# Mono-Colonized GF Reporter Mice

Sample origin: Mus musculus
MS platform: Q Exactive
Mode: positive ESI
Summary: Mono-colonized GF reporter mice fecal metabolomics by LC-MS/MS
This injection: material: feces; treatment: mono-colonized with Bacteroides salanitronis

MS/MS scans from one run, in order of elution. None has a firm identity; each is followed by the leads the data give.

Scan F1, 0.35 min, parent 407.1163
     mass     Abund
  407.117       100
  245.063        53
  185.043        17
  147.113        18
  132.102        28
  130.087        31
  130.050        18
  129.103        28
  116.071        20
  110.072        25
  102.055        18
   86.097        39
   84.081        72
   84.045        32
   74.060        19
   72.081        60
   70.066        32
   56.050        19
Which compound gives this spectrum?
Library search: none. Candidate ion formulas, none certain: C12H19N6O10+ (score 0.20, explains 92%). Losses from the precursor: C6H10O5 to 245.063. Fragments with one fitting formula: 147.113 C6H15N2O2+, 132.102 C6H14NO2+, 130.087 C6H12NO2+, 130.050 C5H8NO3+, 129.103 C6H13N2O+, 116.071 C5H10NO2+, 110.072 C5H8N3+, 102.055 C4H8NO2+, 86.097 C5H12N+, 84.081 C5H10N+, 84.045 C4H6NO+, 74.060 C3H8NO+, 72.081 C4H10N+, 70.066 C4H8N+, 56.050 C3H6N+.

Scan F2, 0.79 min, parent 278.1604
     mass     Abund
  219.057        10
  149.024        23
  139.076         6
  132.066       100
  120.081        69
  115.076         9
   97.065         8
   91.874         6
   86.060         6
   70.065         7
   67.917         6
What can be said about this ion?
Ion formula probably C12H24NO6+. Another ion of the same compound would help confirm this.
Fragment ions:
m/z 97.065 C6H9O+
m/z 115.076 C6H11O2+
m/z 139.076 C8H11O2+
m/z 149.024 C8H5O3+

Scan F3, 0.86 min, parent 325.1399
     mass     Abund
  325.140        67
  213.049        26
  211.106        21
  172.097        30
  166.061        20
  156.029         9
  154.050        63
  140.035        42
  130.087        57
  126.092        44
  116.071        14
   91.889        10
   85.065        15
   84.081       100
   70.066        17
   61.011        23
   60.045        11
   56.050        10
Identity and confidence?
Ion formula probably C15H21N2O6+.
Fragment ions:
m/z 56.050 C3H6N+
m/z 60.045 C2H6NO+
m/z 70.066 C4H8N+
m/z 84.081 C5H10N+
m/z 85.065 C5H9O+
m/z 116.071 C5H10NO2+
m/z 126.092 C7H12NO+
m/z 130.087 C6H12NO2+
m/z 140.035 C6H6NO3+
m/z 154.050 C7H8NO3+
m/z 156.029 C6H6NO4+
m/z 172.097 C8H14NO3+
m/z 325.140 precursor

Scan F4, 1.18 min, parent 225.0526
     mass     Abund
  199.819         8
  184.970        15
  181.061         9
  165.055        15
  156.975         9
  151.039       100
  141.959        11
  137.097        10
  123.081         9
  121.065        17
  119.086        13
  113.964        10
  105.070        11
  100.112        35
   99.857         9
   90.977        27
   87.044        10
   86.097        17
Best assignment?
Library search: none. No formula scored well. Fragments with one fitting formula: 121.065 C8H9O+, 105.070 C8H9+, 87.044 C4H7O2+, 86.097 C5H12N+.

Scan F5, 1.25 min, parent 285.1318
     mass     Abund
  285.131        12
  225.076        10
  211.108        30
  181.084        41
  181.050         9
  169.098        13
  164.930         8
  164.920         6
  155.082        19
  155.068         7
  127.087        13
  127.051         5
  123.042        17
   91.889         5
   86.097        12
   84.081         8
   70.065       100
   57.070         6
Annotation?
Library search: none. No formula scored well. Fragments with one fitting formula: 169.098 C8H13N2O2+, 155.082 C7H11N2O2+, 127.087 C6H11N2O+, 86.097 C5H12N+, 84.081 C5H10N+, 70.065 C4H8N+, 57.070 C4H9+.

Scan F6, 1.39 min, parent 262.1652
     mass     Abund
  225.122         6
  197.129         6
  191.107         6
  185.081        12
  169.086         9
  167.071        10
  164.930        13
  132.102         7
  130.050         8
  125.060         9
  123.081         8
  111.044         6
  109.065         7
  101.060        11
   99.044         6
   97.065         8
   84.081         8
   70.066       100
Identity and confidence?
Ion C12H24NO5+, likely [M+H]+ of C12H23NO5; structure open. Class: Carboxylic acids and derivatives.
Fragment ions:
m/z 70.066 C4H8N+
m/z 84.081 C5H10N+
m/z 97.065 C6H9O+
m/z 99.044 C5H7O2+
m/z 101.060 C5H9O2+
m/z 109.065 C7H9O+
m/z 111.044 C6H7O2+
m/z 125.060 C7H9O2+
m/z 130.050 C5H8NO3+
m/z 132.102 C6H14NO2+
m/z 167.071 C9H11O3+ loss of C3H13NO2
m/z 169.086 C9H13O3+ loss of C3H11NO2
m/z 185.081 C9H13O4+ loss of C3H11NO
m/z 191.107 C12H15O2+ loss of H9NO3

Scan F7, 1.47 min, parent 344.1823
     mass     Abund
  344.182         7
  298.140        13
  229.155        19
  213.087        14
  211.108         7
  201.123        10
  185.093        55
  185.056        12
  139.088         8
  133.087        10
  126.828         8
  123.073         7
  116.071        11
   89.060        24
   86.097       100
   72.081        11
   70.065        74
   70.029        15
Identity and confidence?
Ion C15H26N3O6+, likely [M+H]+ of C15H25N3O6; structure open.
Structure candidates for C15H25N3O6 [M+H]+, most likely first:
Asp-Leu-Pro, CC(C)CC(NC(=O)C(N)CC(=O)O)C(=O)N1CCCC1C(=O)O, p=8%
Asp-Ile-Pro, CCC(C)C(NC(=O)C(N)CC(=O)O)C(=O)N1CCCC1C(=O)O, p=4%
other, p=88%
Fragment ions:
m/z 70.029 C3H4NO+
m/z 70.065 C4H8N+
m/z 72.081 C4H10N+
m/z 86.097 C5H12N+
m/z 89.060 C4H9O2+
m/z 116.071 C5H10NO2+
m/z 133.087 C6H13O3+
m/z 139.088 C7H11N2O+
m/z 185.056 C7H9N2O4+
m/z 185.093 C8H13N2O3+
m/z 201.123 C9H17N2O3+
m/z 211.108 C10H15N2O3+
m/z 213.087 C9H13N2O4+
m/z 229.155 C11H21N2O3+
m/z 298.140 C13H20N3O5+ loss of C2H6O
m/z 344.182 precursor

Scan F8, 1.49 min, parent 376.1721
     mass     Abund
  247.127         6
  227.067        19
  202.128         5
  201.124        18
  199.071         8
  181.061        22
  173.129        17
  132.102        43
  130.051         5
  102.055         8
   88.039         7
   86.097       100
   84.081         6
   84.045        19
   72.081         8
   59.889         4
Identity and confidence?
Tentatively Glu-Asp-Ile, CCC(C)C(NC(=O)C(CC(=O)O)NC(=O)C(N)CCC(=O)O)C(=O)O or a related isomer (C15H25N3O8, [M+H]+). Class: Polypeptides.
Structure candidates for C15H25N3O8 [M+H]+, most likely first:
Glu-Asp-Ile, CCC(C)C(NC(=O)C(CC(=O)O)NC(=O)C(N)CCC(=O)O)C(=O)O, p=28%
Glu-Asp-Leu, CC(C)CC(NC(=O)C(CC(=O)O)NC(=O)C(N)CCC(=O)O)C(=O)O, p=5%
other, p=67%
Fragment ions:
m/z 72.081 C4H10N+
m/z 84.045 C4H6NO+
m/z 84.081 C5H10N+
m/z 86.097 C5H12N+
m/z 88.039 C3H6NO2+
m/z 102.055 C4H8NO2+
m/z 130.051 C5H8NO3+
m/z 132.102 C6H14NO2+
m/z 173.129 C8H17N2O2+
m/z 181.061 C8H9N2O3+
m/z 199.071 C8H11N2O4+
m/z 201.124 C9H17N2O3+
m/z 227.067 C9H11N2O5+
